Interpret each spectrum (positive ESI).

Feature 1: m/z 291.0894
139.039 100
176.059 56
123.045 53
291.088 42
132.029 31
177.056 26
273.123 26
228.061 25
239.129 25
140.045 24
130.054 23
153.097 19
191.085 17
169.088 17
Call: The ion is C15H15O6+. A better scan would help confirm this. Some main peaks are unassigned, so the spectrum may be mixed. Observed at 1.9 min.

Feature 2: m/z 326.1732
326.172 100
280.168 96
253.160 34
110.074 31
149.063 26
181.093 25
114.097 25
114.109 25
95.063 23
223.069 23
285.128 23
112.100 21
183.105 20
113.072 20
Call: Neutral losses: CH2O2 to 280.168. Formula: undetermined. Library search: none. Observed at 1.9 min.

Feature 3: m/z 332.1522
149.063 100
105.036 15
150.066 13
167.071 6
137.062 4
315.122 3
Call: Ion formula probably C18H22NO5+. A better scan would help confirm this. Some main peaks are unassigned, so the spectrum may be mixed. Observed at 1.9 min.

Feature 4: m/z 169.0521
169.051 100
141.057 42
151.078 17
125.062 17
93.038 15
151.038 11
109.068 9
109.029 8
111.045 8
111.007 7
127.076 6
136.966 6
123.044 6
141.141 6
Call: Ion formula probably C8H9O4+. Observed at 1.9 min.

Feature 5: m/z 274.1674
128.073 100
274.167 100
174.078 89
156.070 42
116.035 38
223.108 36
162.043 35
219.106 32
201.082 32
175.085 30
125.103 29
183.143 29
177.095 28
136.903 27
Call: Low-mass fragments fit 128.073 C6H10NO2+. Formula: undetermined. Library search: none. Observed at 1.9 min.

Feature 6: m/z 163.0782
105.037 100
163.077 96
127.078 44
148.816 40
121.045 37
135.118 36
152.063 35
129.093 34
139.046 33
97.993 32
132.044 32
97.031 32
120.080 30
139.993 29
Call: Low-mass fragments fit 97.031 C5H5O2+. Formula: undetermined. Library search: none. Observed at 1.9 min.

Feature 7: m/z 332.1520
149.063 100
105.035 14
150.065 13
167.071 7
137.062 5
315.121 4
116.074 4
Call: Likely Diethylene glycol dibenzoate, O=C(OCCOCCOC(=O)c1ccccc1)c1ccccc1 or a close isomer (C18H18O5, [M+NH4]+). Estimated probability 0.84. Observed at 2.0 min.
Structure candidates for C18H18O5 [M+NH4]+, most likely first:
- Diethylene glycol dibenzoate, O=C(OCCOCCOC(=O)c1ccccc1)c1ccccc1: 46%
- none of these: 54%
Assigned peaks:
- m/z 167.071 C9H11O3+
- m/z 149.063 C9H9O2+
- m/z 137.062 C8H9O2+
- m/z 105.035 C7H5O+

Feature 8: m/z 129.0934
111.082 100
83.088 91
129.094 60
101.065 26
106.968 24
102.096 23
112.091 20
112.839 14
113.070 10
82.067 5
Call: Neutral losses: CH2O2 to 83.088. Low-mass fragments fit 82.067 C5H8N+. Formula: undetermined. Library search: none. Observed at 2.0 min.

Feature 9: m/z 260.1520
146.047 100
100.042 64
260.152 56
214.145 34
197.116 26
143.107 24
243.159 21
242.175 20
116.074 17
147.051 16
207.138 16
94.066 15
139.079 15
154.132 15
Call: Ion formula probably C12H22NO5+. Observed at 2.0 min.

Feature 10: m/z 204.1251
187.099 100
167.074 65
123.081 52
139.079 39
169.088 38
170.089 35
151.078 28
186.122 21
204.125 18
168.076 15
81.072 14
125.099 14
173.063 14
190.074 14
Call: Ion formula probably C9H18NO4+. Some main peaks are unassigned, so the spectrum may be mixed. Observed at 2.0 min.

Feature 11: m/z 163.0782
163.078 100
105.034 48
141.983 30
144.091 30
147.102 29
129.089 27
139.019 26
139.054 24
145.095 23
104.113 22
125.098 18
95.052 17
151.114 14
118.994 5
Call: Ion formula probably C10H11O2+. A better scan would help confirm this. Some main peaks are unassigned, so the spectrum may be mixed. Observed at 2.0 min.

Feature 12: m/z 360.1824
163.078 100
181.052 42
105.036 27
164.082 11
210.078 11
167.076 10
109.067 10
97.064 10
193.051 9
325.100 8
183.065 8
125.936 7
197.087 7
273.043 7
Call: Ion formula probably C20H26NO5+. Estimated probability 0.87. Observed at 2.0 min.
Structure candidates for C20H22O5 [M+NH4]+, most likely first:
- Di(propylene glycol) dibenzoate, CC(COCC(C)OC(=O)c1ccccc1)OC(=O)c1ccccc1: 30%
- 3-(2-benzoyloxypropoxy)propyl benzoate, CC(COCCCOC(=O)c1ccccc1)OC(=O)c1ccccc1: 9%
- 2-(2-benzoyloxypropoxy)propyl benzoate, CC(COC(=O)c1ccccc1)OCC(C)OC(=O)c1ccccc1: 3%
- none of these: 58%
Assigned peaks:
- m/z 210.078 C10H12NO4+
- m/z 193.051 C10H9O4+
- m/z 181.052 C9H9O4+
- m/z 163.078 C10H11O2+
- m/z 109.067 C7H9O+
- m/z 105.036 C7H5O+
- m/z 97.064 C6H9O+

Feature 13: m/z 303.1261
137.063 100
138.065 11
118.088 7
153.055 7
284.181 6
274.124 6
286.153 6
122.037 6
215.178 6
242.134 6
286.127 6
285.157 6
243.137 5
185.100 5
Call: Ion formula probably C17H19O5+. A better scan would help confirm this. Some main peaks are unassigned, so the spectrum may be mixed. Observed at 2.0 min.

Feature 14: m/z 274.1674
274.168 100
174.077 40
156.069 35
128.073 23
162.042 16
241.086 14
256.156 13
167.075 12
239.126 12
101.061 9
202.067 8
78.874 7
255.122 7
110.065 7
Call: Neutral losses: H2O to 256.156. Formula: undetermined. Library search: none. Observed at 2.0 min.

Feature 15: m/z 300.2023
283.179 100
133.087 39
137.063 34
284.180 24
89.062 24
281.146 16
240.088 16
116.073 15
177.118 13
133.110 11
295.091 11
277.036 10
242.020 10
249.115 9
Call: Likely Hexaethylene glycol, OCCOCCOCCOCCOCCOCCO (C12H26O7, [M+NH4]+). A better scan would help confirm this. Estimated probability 0.80. Observed at 2.0 min.
Structure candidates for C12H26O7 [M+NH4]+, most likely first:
- Hexaethylene glycol, OCCOCCOCCOCCOCCOCCO: 80%
- none of these: 20%
Assigned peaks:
- m/z 283.179 C12H27O7+
- m/z 137.063 C8H9O2+
- m/z 133.087 C6H13O3+ (piece *CCOCCOCCO)
- m/z 89.062 C4H9O2+ (piece *CCOCCO)

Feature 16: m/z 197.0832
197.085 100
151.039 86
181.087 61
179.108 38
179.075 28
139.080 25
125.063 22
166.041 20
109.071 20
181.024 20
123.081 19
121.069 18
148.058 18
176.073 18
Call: Ion formula probably C10H13O4+. Observed at 2.0 min.

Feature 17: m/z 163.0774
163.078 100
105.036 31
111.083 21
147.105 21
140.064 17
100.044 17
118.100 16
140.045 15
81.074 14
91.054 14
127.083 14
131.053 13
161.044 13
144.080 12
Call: The ion is C10H11O2+. A better scan would help confirm this. Some main peaks are unassigned, so the spectrum may be mixed. Observed at 2.0 min.

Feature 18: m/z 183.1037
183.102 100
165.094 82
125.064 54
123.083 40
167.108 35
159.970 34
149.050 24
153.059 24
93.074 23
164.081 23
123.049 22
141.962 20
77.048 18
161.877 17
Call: Ion formula probably C10H15O3+. A better scan would help confirm this. Observed at 2.1 min.

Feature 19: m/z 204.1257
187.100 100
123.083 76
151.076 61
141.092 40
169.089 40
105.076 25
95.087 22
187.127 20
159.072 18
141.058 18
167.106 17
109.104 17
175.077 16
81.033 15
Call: Ion formula probably C9H18NO4+. Estimated probability 0.59. Observed at 2.1 min.
Assigned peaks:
- m/z 187.100 C9H15O4+
- m/z 169.089 C9H13O3+
- m/z 151.076 C9H11O2+
- m/z 141.092 C8H13O2+
- m/z 123.083 C8H11O+
- m/z 95.087 C7H11+
- m/z 81.033 C5H5O+

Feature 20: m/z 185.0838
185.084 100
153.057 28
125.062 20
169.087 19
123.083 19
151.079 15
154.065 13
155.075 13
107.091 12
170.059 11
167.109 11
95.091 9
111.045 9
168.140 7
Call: The ion is C9H13O4+. A better scan would help confirm this. Observed at 2.1 min.

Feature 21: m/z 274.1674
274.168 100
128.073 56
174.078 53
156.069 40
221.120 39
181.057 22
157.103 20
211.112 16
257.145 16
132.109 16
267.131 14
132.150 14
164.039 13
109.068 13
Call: Low-mass fragments fit 132.150 C6H18N3+, 128.073 C6H10NO2+. Formula: undetermined. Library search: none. Observed at 2.1 min.

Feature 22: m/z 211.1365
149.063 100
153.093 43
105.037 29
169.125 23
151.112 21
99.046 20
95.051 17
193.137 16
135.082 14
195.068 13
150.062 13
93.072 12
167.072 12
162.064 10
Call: C12H19O3+; most likely C12H18O3 as [M+H]+. No structure assigned. A better scan would help confirm this. Estimated probability 0.76. Observed at 2.1 min.
Assigned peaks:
- m/z 169.125 C10H17O2+
- m/z 167.072 C9H11O3+
- m/z 153.093 C9H13O2+
- m/z 151.112 C10H15O+
- m/z 149.063 C9H9O2+
- m/z 135.082 C9H11O+
- m/z 99.046 C5H7O2+
- m/z 95.051 C6H7O+
- m/z 93.072 C7H9+

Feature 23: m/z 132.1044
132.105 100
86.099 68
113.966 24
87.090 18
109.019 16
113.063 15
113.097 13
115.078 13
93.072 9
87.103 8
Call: Neutral losses: NH3 to 115.078, CH2O2 to 86.099. Low-mass fragments fit 86.099 C5H12N+. Possible markers: 86.099 (leucine or isoleucine immonium). Formula: undetermined. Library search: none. Observed at 2.1 min.

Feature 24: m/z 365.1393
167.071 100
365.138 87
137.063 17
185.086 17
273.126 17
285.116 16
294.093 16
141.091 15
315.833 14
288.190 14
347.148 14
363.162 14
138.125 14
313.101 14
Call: Ion formula probably C20H22NaO5+. This ion alone may not settle the call. Some main peaks are unassigned, so the spectrum may be mixed. Observed at 2.1 min.

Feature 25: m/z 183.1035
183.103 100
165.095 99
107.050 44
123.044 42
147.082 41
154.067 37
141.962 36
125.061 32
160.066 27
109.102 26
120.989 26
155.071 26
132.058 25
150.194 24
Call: C10H15O3+; most likely C10H14O3 as [M+H]+. No structure assigned. Observed at 2.2 min.

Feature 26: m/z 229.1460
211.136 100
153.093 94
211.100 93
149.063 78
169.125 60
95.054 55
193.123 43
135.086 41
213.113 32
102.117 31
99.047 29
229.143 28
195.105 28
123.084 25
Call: Ion formula probably C12H21O4+. Some main peaks are unassigned, so the spectrum may be mixed. Observed at 2.2 min.

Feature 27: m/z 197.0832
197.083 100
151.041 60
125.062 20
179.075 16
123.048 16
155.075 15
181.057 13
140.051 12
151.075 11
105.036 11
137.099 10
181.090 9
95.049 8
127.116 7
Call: Ion formula probably C10H13O4+. Estimated probability 0.90. Observed at 2.2 min.
Assigned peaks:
- m/z 197.083 C10H13O4+ precursor
- m/z 151.041 C8H7O3+
- m/z 125.062 C7H9O2+
- m/z 105.036 C7H5O+
- m/z 95.049 C6H7O+

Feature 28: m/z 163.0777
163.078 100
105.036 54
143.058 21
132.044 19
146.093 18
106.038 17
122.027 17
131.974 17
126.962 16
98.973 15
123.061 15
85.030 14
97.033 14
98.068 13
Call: Ion formula probably C10H11O2+. A better scan would help confirm this. Some main peaks are unassigned, so the spectrum may be mixed. Observed at 2.2 min.

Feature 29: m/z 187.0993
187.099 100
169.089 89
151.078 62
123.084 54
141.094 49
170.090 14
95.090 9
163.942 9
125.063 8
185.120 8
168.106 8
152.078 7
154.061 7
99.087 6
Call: C9H15O4+; most likely C9H14O4 as [M+H]+. No structure assigned. Observed at 2.2 min.

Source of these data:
Species: Homo sapiens
Instrument: maXis
Preparation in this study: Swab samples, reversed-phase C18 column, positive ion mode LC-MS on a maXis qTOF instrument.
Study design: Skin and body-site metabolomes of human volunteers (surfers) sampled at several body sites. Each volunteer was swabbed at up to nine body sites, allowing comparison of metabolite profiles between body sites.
Sample metadata: material: swab, mouth; method: C18 column, positive mode, maXis
Title: Surferbiome Morocco
Accession: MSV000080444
